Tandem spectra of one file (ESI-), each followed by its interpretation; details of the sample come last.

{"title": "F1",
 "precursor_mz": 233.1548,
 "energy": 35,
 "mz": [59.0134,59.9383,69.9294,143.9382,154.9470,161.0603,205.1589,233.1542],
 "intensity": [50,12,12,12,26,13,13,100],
 "label": ["C2H3O2-","","","","","C10H9O2- loss of C5H12","C14H21O- loss of CO","precursor"]}
Interpretation: Ion C15H21O2-, likely [M-H]- of C15H22O2; structure open. RT 22.5 min.

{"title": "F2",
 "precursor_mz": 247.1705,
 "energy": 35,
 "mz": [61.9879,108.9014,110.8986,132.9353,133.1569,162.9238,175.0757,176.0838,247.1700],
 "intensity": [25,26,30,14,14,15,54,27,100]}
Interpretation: Tentative composition C16H23O2-. RT 22.5 min.

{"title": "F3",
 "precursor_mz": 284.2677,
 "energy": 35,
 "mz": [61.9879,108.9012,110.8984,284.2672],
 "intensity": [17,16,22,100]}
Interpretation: Composition C18H35O2-; not identified further. The selected precursor is its M+1 isotope peak. RT 22.5 min.

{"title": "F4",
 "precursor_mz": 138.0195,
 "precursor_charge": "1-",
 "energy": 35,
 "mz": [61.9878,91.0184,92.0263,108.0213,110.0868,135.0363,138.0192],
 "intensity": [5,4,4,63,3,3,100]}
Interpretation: Ion C6H4NO3-, likely [M-H]- of C6H5NO3; structure open. RT 22.5 min.

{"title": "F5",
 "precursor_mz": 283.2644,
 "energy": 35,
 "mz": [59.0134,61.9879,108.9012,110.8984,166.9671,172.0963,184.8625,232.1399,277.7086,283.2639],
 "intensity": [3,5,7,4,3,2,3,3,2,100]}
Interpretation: Composition C18H35O2-; not identified further. RT 22.5 min.

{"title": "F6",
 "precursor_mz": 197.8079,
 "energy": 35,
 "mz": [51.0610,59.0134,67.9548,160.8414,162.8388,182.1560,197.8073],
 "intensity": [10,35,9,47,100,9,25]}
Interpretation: Likely inorganic or metal-containing ion. RT 22.5 min.

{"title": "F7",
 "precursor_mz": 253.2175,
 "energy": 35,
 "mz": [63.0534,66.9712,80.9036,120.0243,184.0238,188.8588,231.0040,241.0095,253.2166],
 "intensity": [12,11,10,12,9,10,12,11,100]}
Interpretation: Tentative composition C16H29O2-. RT 22.5 min.

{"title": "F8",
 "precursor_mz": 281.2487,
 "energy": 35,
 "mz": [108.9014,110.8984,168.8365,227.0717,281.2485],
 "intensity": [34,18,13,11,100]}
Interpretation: Tentative composition C18H33O2-. A better scan would help confirm this. RT 22.5 min.

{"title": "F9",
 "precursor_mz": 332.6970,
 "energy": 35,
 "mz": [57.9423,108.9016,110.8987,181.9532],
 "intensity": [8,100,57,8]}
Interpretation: Likely inorganic or metal-containing ion. A better scan would help confirm this. RT 22.5 min.

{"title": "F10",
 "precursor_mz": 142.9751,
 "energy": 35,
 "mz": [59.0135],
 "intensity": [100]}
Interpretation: Tentative composition C2H4ClO5-. Another ion of the same compound would help confirm this. The spectrum may be mixed. RT 22.5 min.

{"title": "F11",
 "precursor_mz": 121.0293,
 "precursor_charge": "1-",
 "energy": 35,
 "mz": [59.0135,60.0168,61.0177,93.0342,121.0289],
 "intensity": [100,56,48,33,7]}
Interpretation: Ion C7H5O2-, likely [M-H]- of C7H6O2; structure open. RT 22.6 min.

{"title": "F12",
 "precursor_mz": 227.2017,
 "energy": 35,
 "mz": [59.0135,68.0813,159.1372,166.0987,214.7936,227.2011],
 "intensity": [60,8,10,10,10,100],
 "label": ["C2H3O2-","","","","","precursor"]}
Interpretation: Ion C14H27O2-, likely [M-H]- of C14H28O2; structure open. RT 22.6 min.
Chance of each structure for C14H28O2 [M-H]-: 0.25 Dodecyl acetate, CCCCCCCCCCCCOC(C)=O | 0.75 other

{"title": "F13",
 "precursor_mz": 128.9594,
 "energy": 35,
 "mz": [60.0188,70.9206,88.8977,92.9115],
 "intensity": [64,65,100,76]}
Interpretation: Likely inorganic or metal-containing ion. RT 22.6 min.

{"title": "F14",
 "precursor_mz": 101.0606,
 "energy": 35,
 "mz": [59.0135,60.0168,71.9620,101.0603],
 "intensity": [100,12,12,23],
 "label": ["C2H3O2- loss of C3H6","","","precursor"]}
Interpretation: Tentative composition C5H9O2-. RT 22.6 min.

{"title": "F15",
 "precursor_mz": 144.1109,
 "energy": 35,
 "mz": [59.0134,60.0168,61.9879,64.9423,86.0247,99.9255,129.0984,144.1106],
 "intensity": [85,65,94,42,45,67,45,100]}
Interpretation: Tentative composition C8H15O2-. The selected precursor is its M+1 isotope peak. RT 22.6 min.

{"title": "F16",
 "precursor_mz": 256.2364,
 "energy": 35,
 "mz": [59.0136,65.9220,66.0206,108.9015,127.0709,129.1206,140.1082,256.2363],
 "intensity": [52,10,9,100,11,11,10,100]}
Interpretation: Composition C16H31O2-; not identified further. The selected precursor is its M+1 isotope peak. The spectrum may be mixed. RT 22.6 min.

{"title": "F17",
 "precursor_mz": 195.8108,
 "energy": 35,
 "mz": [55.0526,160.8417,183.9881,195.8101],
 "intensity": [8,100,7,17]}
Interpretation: Likely inorganic or metal-containing ion. A better scan would help confirm this. RT 22.6 min.

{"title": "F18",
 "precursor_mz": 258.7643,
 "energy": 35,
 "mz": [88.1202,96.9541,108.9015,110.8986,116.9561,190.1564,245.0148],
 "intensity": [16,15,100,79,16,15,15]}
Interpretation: Likely inorganic or metal-containing ion. RT 22.6 min.

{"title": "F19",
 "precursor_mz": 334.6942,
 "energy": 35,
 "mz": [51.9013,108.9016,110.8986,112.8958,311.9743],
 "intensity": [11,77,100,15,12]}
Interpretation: Likely inorganic or metal-containing ion. RT 22.6 min.

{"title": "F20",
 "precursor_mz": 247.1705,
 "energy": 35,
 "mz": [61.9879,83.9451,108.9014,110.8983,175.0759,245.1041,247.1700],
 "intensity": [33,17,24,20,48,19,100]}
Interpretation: Tentative composition C16H23O2-. RT 22.6 min.

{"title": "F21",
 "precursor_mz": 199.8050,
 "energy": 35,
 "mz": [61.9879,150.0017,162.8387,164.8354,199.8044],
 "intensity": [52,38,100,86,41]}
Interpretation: Likely inorganic or metal-containing ion. RT 22.6 min.

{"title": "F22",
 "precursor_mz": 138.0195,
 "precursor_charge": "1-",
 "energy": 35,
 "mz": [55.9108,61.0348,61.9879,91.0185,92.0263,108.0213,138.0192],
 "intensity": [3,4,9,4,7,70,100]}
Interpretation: Composition C6H4NO3-; not identified further. RT 22.6 min.

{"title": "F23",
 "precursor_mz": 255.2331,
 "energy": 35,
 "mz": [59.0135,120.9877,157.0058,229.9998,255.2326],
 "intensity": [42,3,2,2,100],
 "label": ["C2H3O2-","","","","precursor"]}
Interpretation: Ion C16H31O2-, likely [M-H]- of C16H32O2; structure open. RT 22.6 min.
Chance of each structure for C16H32O2 [M-H]-: 0.05 tetradecan-2-yl acetate, CCCCCCCCCCCCC(C)OC(C)=O | 0.04 Tetradecyl acetate, CCCCCCCCCCCCCCOC(C)=O | 0.04 tetradecan-6-yl acetate, CCCCCCCCC(CCCCC)OC(C)=O | 0.04 tetradecan-7-yl acetate, CCCCCCCC(CCCCCC)OC(C)=O | 0.83 other

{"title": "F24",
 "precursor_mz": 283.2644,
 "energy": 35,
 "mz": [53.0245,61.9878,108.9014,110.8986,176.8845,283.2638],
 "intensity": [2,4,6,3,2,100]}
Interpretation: Tentative composition C18H35O2-. RT 22.6 min.

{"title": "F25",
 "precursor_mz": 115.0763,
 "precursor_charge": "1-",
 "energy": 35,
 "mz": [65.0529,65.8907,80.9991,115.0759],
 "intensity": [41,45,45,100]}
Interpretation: Tentative composition C6H11O2-. A better scan would help confirm this. Some main peaks are unassigned, so the spectrum may be mixed. RT 22.6 min.

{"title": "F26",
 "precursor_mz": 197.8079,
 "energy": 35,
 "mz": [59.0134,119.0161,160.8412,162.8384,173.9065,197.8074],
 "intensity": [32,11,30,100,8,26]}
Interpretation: Likely inorganic or metal-containing ion. RT 22.6 min.

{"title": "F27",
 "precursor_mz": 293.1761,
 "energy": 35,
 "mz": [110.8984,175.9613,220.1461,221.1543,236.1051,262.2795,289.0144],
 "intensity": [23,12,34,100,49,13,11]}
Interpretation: Tentative formulas, best first: C17H25O4- 0.81. RT 22.6 min.

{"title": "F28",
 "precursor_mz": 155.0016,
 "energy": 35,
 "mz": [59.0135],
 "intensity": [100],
 "label": ["C2H3O2- loss of CH4O3S"]}
Interpretation: Tentative composition C3H7O5S-. The call may need more than this one scan. RT 22.6 min.
Chance of each structure for C3H8O5S [M-H]-: 0.45 LLQ, O=S(=O)(O)CC(O)CO | 0.03 2,2-dihydroxypropane-1-sulfonic acid, CC(O)(O)CS(=O)(=O)O | 0.52 other

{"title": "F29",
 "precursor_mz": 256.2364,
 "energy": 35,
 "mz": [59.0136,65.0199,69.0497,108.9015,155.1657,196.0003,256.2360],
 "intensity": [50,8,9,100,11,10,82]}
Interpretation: Composition C16H31O2-; not identified further. The selected precursor is its M+1 isotope peak. RT 22.7 min.

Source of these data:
Organism or sample type: Vibrio cholerae
Mass spectrometer: Thermo Fusion Orbitrap
Sample: method: hilic neg; material: bacterial cells; strain: N16961 background; factor: mutanat; sample source: Bacterial origin
Dataset: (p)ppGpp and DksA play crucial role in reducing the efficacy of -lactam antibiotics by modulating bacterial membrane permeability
